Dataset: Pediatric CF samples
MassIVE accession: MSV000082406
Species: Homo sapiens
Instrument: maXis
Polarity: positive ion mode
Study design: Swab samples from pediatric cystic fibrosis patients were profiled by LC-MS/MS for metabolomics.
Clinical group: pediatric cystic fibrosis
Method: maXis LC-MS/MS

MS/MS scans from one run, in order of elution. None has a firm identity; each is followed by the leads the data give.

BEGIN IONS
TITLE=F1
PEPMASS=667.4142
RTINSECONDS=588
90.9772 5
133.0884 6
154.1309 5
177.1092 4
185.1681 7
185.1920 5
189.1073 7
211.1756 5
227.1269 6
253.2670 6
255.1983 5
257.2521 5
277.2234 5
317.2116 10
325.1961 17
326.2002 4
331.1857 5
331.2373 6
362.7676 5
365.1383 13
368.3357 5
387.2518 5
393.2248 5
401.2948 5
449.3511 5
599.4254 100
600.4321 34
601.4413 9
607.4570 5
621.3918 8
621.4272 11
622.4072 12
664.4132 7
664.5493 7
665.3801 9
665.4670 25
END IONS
Best ion formula, uncertain: C38H60NaO8+. A better scan would help confirm this.
Annotated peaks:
- m/z 387.2518 C24H35O4+
- m/z 365.1383 C22H21O5+
- m/z 331.1857 C18H28NaO4+
- m/z 325.1961 C16H30NaO5+
- m/z 317.2116 C20H29O3+
- m/z 227.1269 C12H19O4+

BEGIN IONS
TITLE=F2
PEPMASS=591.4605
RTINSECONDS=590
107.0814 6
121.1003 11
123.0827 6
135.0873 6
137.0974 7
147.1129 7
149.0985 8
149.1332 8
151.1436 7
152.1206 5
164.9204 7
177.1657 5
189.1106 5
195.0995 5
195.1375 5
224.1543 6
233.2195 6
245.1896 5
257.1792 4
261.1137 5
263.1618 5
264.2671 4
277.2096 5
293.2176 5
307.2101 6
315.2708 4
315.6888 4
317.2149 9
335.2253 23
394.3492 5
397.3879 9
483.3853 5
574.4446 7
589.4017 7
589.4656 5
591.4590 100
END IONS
Best ion formula, uncertain: C36H63O6+.

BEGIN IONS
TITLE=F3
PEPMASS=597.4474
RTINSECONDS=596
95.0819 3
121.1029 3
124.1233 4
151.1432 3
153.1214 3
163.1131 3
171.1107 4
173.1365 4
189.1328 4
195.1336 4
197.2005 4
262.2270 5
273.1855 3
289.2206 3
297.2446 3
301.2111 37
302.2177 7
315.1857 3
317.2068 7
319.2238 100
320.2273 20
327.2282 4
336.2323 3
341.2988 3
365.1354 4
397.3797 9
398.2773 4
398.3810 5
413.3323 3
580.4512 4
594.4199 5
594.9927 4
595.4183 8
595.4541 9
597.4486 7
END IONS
Best ion formula, uncertain: C36H62NaO5+.
Annotated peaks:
- m/z 597.4486 C36H62NaO5+ (precursor)
- m/z 327.2282 C20H32NaO2+
- m/z 319.2238 C18H32NaO3+
- m/z 317.2068 C18H30NaO3+

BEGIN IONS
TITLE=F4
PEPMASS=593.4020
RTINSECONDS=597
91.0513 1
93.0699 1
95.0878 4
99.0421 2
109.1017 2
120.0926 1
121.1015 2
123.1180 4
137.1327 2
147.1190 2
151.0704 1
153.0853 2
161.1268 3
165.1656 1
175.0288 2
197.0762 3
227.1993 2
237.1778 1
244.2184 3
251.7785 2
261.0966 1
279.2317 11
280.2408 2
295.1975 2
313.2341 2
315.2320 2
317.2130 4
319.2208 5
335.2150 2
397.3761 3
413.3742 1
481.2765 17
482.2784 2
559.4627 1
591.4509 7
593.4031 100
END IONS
Small ions: 137.1327 C10H17+, 121.1015 C9H13+, 109.1017 C8H13+, 93.0699 C7H9+.

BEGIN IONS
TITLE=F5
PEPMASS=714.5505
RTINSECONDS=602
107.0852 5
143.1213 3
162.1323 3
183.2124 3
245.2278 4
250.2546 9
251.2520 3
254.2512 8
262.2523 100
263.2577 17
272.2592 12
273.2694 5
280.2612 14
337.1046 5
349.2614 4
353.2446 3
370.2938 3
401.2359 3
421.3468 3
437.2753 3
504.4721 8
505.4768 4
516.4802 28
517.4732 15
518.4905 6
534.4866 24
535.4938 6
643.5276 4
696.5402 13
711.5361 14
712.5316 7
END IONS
A weak lead: HexCer 34:2;O3, C40H75NO9, [M+H]+.
Annotated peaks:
- m/z 696.5402 C40H74NO8+ (H2O lost)
- m/z 534.4866 C34H64NO3+
- m/z 518.4905 C34H64NO2+
- m/z 517.4732 C38H61+
- m/z 280.2612 C18H34NO+
- m/z 262.2523 C18H32N+
- m/z 107.0852 C8H11+

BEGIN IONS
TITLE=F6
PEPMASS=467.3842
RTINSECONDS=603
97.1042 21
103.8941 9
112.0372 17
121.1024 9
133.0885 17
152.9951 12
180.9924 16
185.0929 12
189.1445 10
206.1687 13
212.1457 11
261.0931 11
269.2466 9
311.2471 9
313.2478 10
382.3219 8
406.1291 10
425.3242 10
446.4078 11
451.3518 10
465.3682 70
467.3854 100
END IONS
Best ion formula, uncertain: C30H52NaO2+. A better scan would help confirm this.

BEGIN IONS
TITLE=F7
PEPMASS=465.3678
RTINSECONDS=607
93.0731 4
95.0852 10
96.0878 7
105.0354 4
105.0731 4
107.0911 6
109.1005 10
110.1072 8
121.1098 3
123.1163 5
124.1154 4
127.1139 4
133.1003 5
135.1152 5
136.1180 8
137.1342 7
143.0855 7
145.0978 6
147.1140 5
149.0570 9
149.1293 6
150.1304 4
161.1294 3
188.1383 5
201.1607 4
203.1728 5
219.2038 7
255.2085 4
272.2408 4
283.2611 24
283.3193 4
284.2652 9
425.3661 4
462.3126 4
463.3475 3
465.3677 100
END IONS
Best ion formula, uncertain: C30H50NaO2+. This ion alone may not settle the call.

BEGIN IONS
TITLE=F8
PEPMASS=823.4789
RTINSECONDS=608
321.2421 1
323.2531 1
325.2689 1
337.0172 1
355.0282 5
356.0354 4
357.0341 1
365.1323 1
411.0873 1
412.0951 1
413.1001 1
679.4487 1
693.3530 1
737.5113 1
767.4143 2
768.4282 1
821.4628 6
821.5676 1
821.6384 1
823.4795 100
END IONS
Best ion formula, uncertain: C42H72NaO14+. A better scan would help confirm this.
Annotated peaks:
- m/z 823.4795 C42H72NaO14+ (precursor)
- m/z 768.4282 C38H65NaO14+•
- m/z 767.4143 C38H64NaO14+ (C4H8 lost)
- m/z 365.1323 C29H17+
- m/z 355.0282 C14H11O11+
- m/z 325.2689 C18H38NaO3+
- m/z 323.2531 C18H36NaO3+
- m/z 321.2421 C20H33O3+

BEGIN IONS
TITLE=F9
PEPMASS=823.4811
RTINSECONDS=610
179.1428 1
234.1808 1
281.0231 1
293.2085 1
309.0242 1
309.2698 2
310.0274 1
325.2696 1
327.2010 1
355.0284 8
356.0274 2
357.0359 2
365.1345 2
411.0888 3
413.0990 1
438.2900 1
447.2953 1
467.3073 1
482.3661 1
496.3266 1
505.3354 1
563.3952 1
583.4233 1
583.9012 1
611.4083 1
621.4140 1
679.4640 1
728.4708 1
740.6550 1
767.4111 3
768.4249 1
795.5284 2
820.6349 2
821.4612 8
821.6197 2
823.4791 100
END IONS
Best ion formula, uncertain: C42H72NaO14+. A better scan would help confirm this.
Annotated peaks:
- m/z 823.4791 C42H72NaO14+ (precursor)
- m/z 768.4249 C38H65NaO14+•
- m/z 728.4708 C39H68O12+•
- m/z 679.4640 C35H67O12+
- m/z 563.3952 C33H55O7+
- m/z 447.2953 C23H43O8+
- m/z 411.0888 C16H20NaO11+
- m/z 355.0284 C14H11O11+
- m/z 327.2010 C14H31O8+
- m/z 325.2696 C18H38NaO3+
- m/z 310.0274 C11H11NaO9+•
- m/z 309.0242 C13H9O9+
- m/z 293.2085 C16H30NaO3+
- m/z 179.1428 C12H19O+

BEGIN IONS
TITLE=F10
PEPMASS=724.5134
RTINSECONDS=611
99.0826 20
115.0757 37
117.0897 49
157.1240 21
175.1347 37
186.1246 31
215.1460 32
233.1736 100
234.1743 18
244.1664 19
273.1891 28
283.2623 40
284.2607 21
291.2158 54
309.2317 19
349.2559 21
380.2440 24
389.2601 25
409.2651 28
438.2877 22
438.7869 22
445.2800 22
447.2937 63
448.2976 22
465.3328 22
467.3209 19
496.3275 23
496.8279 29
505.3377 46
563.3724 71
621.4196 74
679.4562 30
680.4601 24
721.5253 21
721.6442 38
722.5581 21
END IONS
Mass differences fit C2H7N to 679.4562. Small ions: 115.0757 C6H11O2+.

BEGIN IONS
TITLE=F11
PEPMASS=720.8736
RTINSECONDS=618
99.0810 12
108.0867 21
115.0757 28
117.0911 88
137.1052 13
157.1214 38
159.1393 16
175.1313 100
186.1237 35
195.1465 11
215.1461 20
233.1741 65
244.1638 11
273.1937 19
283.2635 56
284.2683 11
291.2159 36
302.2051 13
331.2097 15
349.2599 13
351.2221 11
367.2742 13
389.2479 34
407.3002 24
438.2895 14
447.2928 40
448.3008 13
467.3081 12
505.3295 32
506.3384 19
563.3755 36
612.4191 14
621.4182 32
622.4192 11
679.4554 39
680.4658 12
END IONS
Small ions: 117.0911 C6H13O2+, 115.0757 C6H11O2+.

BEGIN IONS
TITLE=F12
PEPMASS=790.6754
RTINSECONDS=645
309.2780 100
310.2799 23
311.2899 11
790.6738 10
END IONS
Likely formula C45H88O9 ([M+NH4]+, ion C45H92NO9+).
Structure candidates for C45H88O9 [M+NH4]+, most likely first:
- CCCCCCCCC=CCCCCCCCC(=O)OCCOCCOCCOCCOCCOCCOCCOCCCCCCCCCCCCC (in silico) 13%
- other 87%
Annotated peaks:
- m/z 790.6738 C45H92NO9+ (precursor)
- m/z 309.2780 C20H37O2+

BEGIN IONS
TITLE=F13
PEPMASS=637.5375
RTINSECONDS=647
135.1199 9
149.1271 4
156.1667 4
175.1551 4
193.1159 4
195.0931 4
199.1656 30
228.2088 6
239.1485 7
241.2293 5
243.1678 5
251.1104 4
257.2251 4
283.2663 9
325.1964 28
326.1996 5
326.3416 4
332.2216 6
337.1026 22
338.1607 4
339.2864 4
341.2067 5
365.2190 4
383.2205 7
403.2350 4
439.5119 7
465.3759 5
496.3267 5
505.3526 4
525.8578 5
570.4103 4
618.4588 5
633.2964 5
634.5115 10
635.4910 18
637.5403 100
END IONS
Best ion formula, uncertain: C39H73O6+. A better scan would help confirm this.

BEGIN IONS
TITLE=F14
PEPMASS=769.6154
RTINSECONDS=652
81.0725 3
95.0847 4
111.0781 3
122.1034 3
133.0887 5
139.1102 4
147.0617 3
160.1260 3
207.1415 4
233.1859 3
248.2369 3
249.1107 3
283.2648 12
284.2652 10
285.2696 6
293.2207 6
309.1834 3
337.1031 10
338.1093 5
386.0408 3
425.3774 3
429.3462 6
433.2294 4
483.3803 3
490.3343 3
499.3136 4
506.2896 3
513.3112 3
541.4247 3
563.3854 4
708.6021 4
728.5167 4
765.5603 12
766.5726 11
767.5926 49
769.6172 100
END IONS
Best ion formula, uncertain: C43H86NaO9+. This ion alone may not settle the call.

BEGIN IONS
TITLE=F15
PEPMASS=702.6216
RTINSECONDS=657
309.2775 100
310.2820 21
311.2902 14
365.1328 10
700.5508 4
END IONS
Best ion formula, uncertain: C41H84NO7+.
Annotated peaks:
- m/z 309.2775 C20H37O2+

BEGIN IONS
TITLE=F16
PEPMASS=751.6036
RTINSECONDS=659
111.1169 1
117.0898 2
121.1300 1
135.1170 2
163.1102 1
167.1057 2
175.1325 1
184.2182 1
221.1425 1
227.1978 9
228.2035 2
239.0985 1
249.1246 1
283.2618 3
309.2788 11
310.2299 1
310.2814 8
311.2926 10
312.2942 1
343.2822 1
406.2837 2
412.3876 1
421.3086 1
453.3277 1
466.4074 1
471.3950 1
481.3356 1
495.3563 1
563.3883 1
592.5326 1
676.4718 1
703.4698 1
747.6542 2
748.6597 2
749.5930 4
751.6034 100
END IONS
Small ions: 135.1170 C10H15+, 111.1169 C8H15+.
